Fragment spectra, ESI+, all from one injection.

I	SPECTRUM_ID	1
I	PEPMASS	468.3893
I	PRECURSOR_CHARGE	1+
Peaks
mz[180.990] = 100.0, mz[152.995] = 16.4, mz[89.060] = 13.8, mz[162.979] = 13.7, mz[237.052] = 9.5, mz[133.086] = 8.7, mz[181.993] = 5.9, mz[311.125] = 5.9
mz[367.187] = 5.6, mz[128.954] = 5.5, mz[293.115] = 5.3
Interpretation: C24H54NO7+; most likely C24H50O7 as [M+NH4]+. No structure assigned. Some main peaks are unassigned, so the spectrum may be mixed. RT = 368 s

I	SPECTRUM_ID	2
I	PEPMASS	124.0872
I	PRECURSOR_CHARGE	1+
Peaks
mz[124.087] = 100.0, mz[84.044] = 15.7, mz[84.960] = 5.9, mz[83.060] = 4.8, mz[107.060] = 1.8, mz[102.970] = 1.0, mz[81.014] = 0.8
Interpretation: Fragment formulas: 107.060 C6H7N2+, 83.060 C4H7N2+. Best ion formula, uncertain: C6H10N3+. RT = 365 s

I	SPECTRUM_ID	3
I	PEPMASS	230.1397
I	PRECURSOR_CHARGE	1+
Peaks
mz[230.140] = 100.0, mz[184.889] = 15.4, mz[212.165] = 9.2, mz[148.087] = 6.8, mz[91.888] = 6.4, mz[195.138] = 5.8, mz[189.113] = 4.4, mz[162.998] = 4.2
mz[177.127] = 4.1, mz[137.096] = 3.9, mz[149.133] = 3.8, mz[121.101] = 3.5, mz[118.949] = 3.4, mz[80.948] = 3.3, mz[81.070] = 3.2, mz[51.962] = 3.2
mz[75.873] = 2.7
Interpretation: Best ion formula, uncertain: C12H16N5+. This spectrum alone may not be enough to confirm it. RT = 367 s

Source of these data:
Organism: Homo sapiens
MS platform: Q Exactive
Clinical group: schizophrenia
Method: positive mode, Q Exactive
Material: stool
Title: Schizophrenia and aging study
Keywords: Metabolomics, Stool, LC/MS
Repository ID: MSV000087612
